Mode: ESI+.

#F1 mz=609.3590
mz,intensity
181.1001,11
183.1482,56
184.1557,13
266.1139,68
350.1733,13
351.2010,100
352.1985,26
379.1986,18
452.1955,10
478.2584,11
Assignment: Ion C29H49N6O8+, likely [M+H]+ of C29H48N6O8; structure open. A better scan would help confirm this. Confidence 0.79. It comes off at 238 s.

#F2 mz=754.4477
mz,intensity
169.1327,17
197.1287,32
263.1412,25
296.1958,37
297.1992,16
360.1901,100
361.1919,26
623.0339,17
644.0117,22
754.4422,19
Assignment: Ion C39H60N7O8+, likely [M+H]+ of C39H59N7O8; structure open. Likely class: Polypeptides. A better scan would help confirm this. Confidence 0.85. It comes off at 241 s.
Candidates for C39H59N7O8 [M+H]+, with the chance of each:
- 10% CC(C)C(N)C(=O)N1CCCC1C(=O)NC(C(=O)NC(C(=O)N1CCCC1C(=O)N1CCCC1C(=O)NC(Cc1ccccc1)C(=O)O)C(C)C)C(C)C (in silico)
- 90% not listed

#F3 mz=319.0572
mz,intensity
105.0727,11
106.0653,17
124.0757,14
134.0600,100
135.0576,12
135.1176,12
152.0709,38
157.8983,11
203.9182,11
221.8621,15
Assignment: By mass alone: 135.1176 C10H15+, 106.0653 C7H8N+. Formula candidates: C15H15N2O2S2+ (58% of fragment height). It comes off at 244 s.

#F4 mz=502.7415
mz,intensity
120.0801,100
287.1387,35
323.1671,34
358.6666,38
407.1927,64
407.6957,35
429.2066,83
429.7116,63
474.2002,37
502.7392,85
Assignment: By mass alone: 120.0801 C8H10N+. It comes off at 255 s.

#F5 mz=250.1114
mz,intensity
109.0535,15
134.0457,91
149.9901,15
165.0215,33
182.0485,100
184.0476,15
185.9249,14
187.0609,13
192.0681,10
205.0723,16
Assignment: Losses from the precursor: C5H8 to 182.0485. Assigned ions: 182.0485 C6H8N5S+, 134.0457 C5H4N5+. Tentative composition C11H16N5S+. Confidence 0.58. It comes off at 274 s.
Candidates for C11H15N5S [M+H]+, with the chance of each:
- 33% N-(3-methylbut-2-enyl)-2-methylsulfanyl-7H-purin-6-amine, CSc1nc(NCC=C(C)C)c2[nH]cnc2n1
- 67% not listed

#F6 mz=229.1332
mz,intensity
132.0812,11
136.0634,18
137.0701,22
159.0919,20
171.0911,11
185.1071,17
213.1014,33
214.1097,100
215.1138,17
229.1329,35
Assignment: [M+H]+ of C14H16N2O, probably Aureusimine B, CC(C)c1ncc(Cc2ccccc2)[nH]c1=O. Confidence 0.71. It comes off at 281 s.
Candidates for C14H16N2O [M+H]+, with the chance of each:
- 71% Aureusimine B, CC(C)c1ncc(Cc2ccccc2)[nH]c1=O
- 29% not listed

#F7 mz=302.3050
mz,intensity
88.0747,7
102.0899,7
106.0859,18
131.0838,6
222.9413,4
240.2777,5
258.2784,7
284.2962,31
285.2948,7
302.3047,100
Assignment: Peaks explained: 284.2962 C18H38NO+, 106.0859 C4H12NO2+. Tentative composition C18H40NO2+. It comes off at 359 s.

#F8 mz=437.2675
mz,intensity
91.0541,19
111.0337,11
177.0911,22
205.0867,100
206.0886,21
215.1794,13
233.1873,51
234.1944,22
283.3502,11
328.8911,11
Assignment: Tentative composition C28H37O4+. A better scan would help confirm this. Confidence 0.53. It comes off at 423 s.

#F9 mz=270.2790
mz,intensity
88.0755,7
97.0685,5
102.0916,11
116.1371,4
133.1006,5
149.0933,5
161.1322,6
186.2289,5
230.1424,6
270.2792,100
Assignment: Main product ions: 102.0916 C5H12NO+, 88.0755 C4H10NO+. Ion formula C17H36NO+; adduct and structure open. It comes off at 495 s.

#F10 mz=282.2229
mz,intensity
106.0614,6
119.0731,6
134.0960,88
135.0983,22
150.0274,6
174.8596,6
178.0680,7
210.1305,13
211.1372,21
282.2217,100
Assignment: Ion C20H28N+, likely [M+H]+ of C20H27N; structure open. A better scan would help confirm this. Confidence 0.80. It comes off at 511 s.
Candidates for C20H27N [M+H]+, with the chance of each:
- 8% Alverine, CCN(CCCc1ccccc1)CCCc1ccccc1
- 3% DBDPA, CC(C)(C)c1ccc(Nc2ccc(C(C)(C)C)cc2)cc1
- 89% not listed

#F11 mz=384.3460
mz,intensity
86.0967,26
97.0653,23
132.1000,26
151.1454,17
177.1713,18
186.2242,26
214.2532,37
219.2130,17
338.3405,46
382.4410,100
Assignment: Losses from the precursor: CH2O2 to 338.3405. Tentative composition C23H46NO3+. A better scan would help confirm this. Much of the strong signal is not assigned to this ion. It comes off at 526 s.

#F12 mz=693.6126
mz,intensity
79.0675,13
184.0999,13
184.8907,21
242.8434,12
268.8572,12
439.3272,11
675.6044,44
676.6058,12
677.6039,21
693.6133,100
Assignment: Tentative composition C42H81N2O5+. It comes off at 541 s.

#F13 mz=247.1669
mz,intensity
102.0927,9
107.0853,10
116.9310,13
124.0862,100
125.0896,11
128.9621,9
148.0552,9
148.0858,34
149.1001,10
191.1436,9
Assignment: Ion formula C12H19N6+; adduct and structure open. A better scan would help confirm this. Confidence 0.90. It comes off at 542 s.

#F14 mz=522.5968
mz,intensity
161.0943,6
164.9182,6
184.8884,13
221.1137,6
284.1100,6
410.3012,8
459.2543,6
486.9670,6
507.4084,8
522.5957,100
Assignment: Tentative composition C36H76N+. It comes off at 549 s.

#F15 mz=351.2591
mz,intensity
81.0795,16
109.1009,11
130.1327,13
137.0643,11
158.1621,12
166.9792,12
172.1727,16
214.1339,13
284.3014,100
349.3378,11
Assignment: By mass alone: 130.1327 C6H16N3+, 109.1009 C8H13+. It comes off at 590 s.

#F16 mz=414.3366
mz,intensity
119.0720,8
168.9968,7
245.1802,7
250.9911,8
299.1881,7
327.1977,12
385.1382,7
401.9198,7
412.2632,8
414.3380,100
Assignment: Tentative composition C27H44NO2+. It comes off at 682 s.

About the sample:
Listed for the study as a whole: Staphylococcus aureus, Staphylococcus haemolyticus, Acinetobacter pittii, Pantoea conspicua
Acquired on: maXis
Extract: 50% methanol
Method: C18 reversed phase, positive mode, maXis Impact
Study: Metabolome vs Metagenome Project
